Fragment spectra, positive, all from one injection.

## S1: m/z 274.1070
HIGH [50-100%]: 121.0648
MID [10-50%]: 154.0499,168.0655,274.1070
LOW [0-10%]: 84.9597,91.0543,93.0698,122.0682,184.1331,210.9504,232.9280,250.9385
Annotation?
Ion formula probably C15H16NO4+. Confidence 0.81. Elutes at 2.4 min.
Peak assignments: 93.0698 = C7H9+ (C8H7NO4 lost); 121.0648 = C8H9O+ (C7H7NO3 lost); 154.0499 = C7H8NO3+ (C8H8O lost); 168.0655 = C8H10NO3+ (C7H6O lost); 274.1070 = precursor

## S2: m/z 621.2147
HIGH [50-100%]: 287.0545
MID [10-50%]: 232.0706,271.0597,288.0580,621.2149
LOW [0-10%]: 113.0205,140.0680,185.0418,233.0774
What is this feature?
Tentatively COc1cc(C(O)C(COC2OC(CO)C(O)C(O)C2O)Oc2c(OC)cc(C=CCO)cc2OC)cc(OC)c1O or a related isomer (C28H38O14, [M+Na]+). Confidence 0.52. Elutes at 2.4 min.
Structure candidates for C28H38O14 [M+Na]+, most likely first: 0.17 COc1cc(C(O)C(COC2OC(CO)C(O)C(O)C2O)Oc2c(OC)cc(C=CCO)cc2OC)cc(OC)c1O; 0.05 COc1cc(C(OC2OC(CO)C(O)C(O)C2O)C(CO)Oc2c(OC)cc(C=CCO)cc2OC)cc(OC)c1O; 0.04 COc1cc(C(O)C(COC2C(O)OC(CO)C(O)C2O)Oc2c(OC)cc(C=CCO)cc2OC)cc(OC)c1O; 0.74 something else
Peak assignments: 185.0418 = C6H10NaO5+; 232.0706 = C11H13NaO4+•; 233.0774 = C11H14NaO4+; 271.0597 = C15H11O5+; 621.2149 = precursor

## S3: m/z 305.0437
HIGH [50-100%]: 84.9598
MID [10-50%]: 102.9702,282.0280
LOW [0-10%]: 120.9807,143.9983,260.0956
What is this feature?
Reads as inorganic or metal-containing ion. Confidence 0.80. Elutes at 2.4 min.

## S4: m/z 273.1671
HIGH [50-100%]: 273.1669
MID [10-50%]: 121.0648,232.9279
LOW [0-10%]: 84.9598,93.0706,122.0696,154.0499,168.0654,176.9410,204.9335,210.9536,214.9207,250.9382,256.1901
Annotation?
Ion formula C12H26NaO5+; adduct and structure open. Another ion of the same compound would help confirm this. Elutes at 2.4 min.

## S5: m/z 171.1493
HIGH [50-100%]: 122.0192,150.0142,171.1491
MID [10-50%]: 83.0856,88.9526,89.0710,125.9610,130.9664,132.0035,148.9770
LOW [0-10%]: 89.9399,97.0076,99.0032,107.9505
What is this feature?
Ion formula probably C9H19N2O+. Another ion of the same compound would help confirm this. Much of the strong signal is not assigned to this ion. Elutes at 2.4 min.

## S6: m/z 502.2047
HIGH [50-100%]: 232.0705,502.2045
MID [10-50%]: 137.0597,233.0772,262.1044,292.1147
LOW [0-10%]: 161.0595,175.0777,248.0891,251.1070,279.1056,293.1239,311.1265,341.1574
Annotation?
Ion C24H33NNaO9+, likely [M+Na]+ of C24H33NO9; structure open. Confidence 0.71. Elutes at 2.4 min.
Structure candidates for C24H33NO9 [M+Na]+, most likely first: 0.20 COc1cc(C(NCCO)C(CO)Oc2c(OC)cc(C=CCO)cc2OC)cc(OC)c1O (in silico); 0.80 something else
Peak assignments: 137.0597 = C8H9O2+; 161.0595 = C10H9O2+; 232.0705 = C11H13NaO4+•; 233.0772 = C11H14NaO4+; 248.0891 = C11H15NNaO4+; 251.1070 = C17H15O2+; 262.1044 = C12H17NNaO4+; 292.1147 = C13H19NNaO5+; 293.1239 = C12H21O8+; 502.2045 = precursor

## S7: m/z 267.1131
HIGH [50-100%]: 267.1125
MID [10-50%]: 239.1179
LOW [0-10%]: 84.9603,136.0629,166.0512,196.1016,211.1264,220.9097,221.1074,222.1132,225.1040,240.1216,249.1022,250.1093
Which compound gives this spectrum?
Ion C16H15N2O2+, likely [M+H]+ of C16H14N2O2; structure open. Confidence 0.74. Elutes at 2.4 min.
Peak assignments: 221.1074 = C15H13N2+ (CH2O2 lost); 239.1179 = C15H15N2O+ (CO lost); 249.1022 = C16H13N2O+ (H2O lost); 250.1093 = C16H14N2O+•; 267.1125 = precursor

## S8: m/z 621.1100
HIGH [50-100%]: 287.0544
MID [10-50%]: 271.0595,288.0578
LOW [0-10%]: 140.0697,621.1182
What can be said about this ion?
Ion C27H25O17+, likely [M]+ of C27H25O17; structure open. Class: Flavonoids. Confidence 0.81. Elutes at 2.4 min.
Structure candidates for C27H25O17 [M]+, most likely first: 0.09 Cyanidin 3-(3'',6''-dimalonylglucoside), O=C(O)CC(=O)OCC1OC(Oc2cc3c(O)cc(O)cc3[o+]c2-c2ccc(O)c(O)c2)C(O)C(OC(=O)CC(=O)O)C1O; 0.07 O=C(O)CC(=O)OC1OC(CO)C(Oc2cc3c(O)cc(O)cc3[o+]c2-c2ccc(O)c(O)c2)C(O)C1OC(=O)CC(=O)O; 0.84 something else
Peak assignments: 271.0595 = C15H11O5+; 287.0544 = C15H11O6+

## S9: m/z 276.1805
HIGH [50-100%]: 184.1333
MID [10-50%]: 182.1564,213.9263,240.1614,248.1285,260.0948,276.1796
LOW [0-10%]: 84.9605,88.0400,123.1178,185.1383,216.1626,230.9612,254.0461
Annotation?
Ion C13H26NO5+, likely [M+H]+ of C13H25NO5; structure open. A better scan would help confirm this. Confidence 0.72. Elutes at 2.4 min.
Peak assignments: 88.0400 = C3H6NO2+ (C10H20O3 lost); 123.1178 = C9H15+ (C4H11NO5 lost); 184.1333 = C10H18NO2+ (C3H8O3 lost); 276.1796 = precursor

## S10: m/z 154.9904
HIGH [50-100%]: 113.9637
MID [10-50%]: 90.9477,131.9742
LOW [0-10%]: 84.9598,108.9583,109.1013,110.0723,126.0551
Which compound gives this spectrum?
Reads as inorganic or metal-containing ion. Confidence 0.80. Elutes at 2.5 min.

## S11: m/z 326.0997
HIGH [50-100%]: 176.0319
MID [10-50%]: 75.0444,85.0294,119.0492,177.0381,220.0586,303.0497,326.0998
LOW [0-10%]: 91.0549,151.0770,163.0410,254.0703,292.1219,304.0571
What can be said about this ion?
Ion formula probably C16H17NNaO5+. Confidence 0.51. Elutes at 2.5 min.
Peak assignments: 75.0444 = C3H7O2+; 85.0294 = C4H5O2+; 119.0492 = C8H7O+; 176.0319 = C7H7NNaO3+ (C9H10O2 lost); 220.0586 = C9H11NNaO4+ (C7H6O lost); 326.0998 = precursor

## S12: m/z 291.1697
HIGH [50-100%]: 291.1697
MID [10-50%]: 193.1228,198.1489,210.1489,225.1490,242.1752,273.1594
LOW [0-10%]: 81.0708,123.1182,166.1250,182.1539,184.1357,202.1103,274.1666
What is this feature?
Ion C16H23N2O3+, likely [M+H]+ of C16H22N2O3; structure open. A better scan would help confirm this. Confidence 0.80. Elutes at 2.5 min.
Structure candidates for C16H22N2O3 [M+H]+, most likely first: 0.15 CC(=O)NCCCCCNC(=O)C=Cc1ccc(O)cc1 (in silico); 0.85 something else
Peak assignments: 81.0708 = C6H9+; 182.1539 = C11H20NO+ (C5H3NO2 lost); 193.1228 = C12H17O2+ (C4H6N2O lost); 198.1489 = C11H20NO2+ (C5H3NO lost); 202.1103 = C12H14N2O+•; 210.1489 = C12H20NO2+ (C4H3NO lost); 225.1490 = C13H21O3+ (C3H2N2 lost); 273.1594 = C16H21N2O2+ (H2O lost); 274.1666 = C16H22N2O2+•; 291.1697 = precursor

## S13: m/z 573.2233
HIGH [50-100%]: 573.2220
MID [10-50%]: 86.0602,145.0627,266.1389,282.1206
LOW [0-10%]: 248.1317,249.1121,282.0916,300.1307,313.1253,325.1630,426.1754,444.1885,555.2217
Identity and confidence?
By mass alone: 86.0602 C4H8NO+. Elutes at 2.5 min.

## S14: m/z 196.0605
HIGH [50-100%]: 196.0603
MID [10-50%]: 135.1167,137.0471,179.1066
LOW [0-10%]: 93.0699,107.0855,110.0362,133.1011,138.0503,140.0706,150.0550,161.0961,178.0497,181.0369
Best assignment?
Ion C9H10NO4+, likely [M+H]+ of C9H9NO4; structure open. Elutes at 2.5 min.

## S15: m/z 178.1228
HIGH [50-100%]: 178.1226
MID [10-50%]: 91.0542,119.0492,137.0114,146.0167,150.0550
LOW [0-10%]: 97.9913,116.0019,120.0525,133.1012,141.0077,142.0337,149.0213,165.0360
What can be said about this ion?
Ion formula probably C11H16NO+. Elutes at 2.5 min.

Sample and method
Organism or sample type: Zea mays with Bacillus subtilis
Instrument: Q-Exactive
Preparation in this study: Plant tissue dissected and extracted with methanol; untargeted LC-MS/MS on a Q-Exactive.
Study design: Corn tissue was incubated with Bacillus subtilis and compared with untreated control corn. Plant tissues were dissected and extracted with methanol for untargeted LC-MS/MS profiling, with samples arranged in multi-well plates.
Material: corn plant tissue
Treatment: Bacillus subtilis inoculation
Extract: methanol
Data set: Corn-Bacillus Interaction V
Keywords: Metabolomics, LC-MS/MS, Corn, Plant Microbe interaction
